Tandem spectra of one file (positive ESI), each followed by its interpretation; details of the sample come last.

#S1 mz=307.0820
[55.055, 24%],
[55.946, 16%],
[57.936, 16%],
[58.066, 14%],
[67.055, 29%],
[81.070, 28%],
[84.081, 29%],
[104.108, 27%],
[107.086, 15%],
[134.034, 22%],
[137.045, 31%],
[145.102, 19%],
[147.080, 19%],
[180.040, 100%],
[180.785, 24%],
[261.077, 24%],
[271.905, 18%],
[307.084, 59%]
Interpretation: Precursor loses CH2O2 to 261.077. Fragments with one fitting formula: 145.102 C11H13+, 107.086 C8H11+, 104.108 C5H14NO+, 84.081 C5H10N+, 81.070 C6H9+, 67.055 C5H7+, 58.066 C3H8N+, 55.055 C4H7+. Retention time: 4.0 min.

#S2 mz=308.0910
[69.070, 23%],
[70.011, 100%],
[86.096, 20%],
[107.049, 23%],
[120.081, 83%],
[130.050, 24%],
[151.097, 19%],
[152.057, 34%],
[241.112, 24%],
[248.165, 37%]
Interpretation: Fragments with one fitting formula: 120.081 C8H10N+, 86.096 C5H12N+, 69.070 C5H9+. Retention time: 4.0 min.

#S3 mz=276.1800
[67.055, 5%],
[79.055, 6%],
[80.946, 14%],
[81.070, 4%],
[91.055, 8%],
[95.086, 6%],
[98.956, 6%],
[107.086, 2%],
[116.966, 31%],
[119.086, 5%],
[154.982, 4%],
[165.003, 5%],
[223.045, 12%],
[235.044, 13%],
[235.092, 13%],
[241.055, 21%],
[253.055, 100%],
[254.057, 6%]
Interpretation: Fragments with one fitting formula: 119.086 C9H11+, 95.086 C7H11+, 91.055 C7H7+, 79.055 C6H7+. Retention time: 4.0 min.

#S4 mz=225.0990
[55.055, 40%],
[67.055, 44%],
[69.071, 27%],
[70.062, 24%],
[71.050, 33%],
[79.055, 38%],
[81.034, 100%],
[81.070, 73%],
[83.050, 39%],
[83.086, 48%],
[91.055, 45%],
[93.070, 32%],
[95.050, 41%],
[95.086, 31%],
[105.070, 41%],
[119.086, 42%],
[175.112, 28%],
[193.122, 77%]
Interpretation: Fragments with one fitting formula: 119.086 C9H11+, 105.070 C8H9+, 95.086 C7H11+, 93.070 C7H9+, 91.055 C7H7+, 83.086 C6H11+, 81.070 C6H9+, 79.055 C6H7+, 69.071 C5H9+, 67.055 C5H7+, 55.055 C4H7+. Retention time: 4.0 min.

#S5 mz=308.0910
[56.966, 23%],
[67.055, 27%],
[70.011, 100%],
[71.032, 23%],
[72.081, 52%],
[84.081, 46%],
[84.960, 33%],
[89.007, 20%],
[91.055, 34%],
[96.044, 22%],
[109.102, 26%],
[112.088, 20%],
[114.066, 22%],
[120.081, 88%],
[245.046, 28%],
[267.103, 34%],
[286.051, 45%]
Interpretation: Fragments with one fitting formula: 120.081 C8H10N+, 109.102 C8H13+, 91.055 C7H7+, 84.081 C5H10N+, 72.081 C4H10N+, 67.055 C5H7+. Retention time: 4.0 min.

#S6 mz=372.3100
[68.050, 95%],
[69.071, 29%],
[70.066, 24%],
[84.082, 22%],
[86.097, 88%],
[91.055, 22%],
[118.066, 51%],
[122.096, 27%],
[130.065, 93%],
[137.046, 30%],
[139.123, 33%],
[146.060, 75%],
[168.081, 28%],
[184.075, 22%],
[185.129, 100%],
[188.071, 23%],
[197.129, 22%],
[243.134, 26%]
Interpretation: Best ion formula, uncertain: C21H42NO4+. This scan alone may not settle the call. Retention time: 4.1 min.
Peak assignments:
  130.065: C9H8N+
  122.096: C8H12N+
  118.066: C8H8N+
  91.055: C7H7+
  86.097: C5H12N+
  84.082: C5H10N+
  70.066: C4H8N+
  69.071: C5H9+
  68.050: C4H6N+

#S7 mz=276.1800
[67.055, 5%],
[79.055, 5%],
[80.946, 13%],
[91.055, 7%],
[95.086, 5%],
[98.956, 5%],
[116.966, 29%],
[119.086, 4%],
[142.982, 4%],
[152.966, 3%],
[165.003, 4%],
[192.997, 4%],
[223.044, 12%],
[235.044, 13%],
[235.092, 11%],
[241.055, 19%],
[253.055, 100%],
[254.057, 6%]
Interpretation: Best ion formula, uncertain: C13H26NO5+. This spectrum alone may not be enough to confirm it. Much of the strong signal is not assigned to this ion. Retention time: 4.1 min.

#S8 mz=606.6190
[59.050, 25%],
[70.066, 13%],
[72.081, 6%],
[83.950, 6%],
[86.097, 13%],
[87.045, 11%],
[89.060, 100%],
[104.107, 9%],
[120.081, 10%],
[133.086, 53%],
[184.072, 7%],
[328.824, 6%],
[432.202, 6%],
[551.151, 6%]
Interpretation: Fragments with one fitting formula: 120.081 C8H10N+, 104.107 C5H14NO+, 89.060 C4H9O2+, 87.045 C4H7O2+, 86.097 C5H12N+, 72.081 C4H10N+, 70.066 C4H8N+, 59.050 C3H7O+. Retention time: 4.1 min.

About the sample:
Organism: Papio
Acquired on: Q Exactive
Study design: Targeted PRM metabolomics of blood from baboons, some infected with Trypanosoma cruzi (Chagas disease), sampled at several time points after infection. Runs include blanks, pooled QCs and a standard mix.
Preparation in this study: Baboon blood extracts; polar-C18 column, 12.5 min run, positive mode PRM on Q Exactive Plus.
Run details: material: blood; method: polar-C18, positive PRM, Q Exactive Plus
Study: Massive UTEP BB Pos PRM 04192019
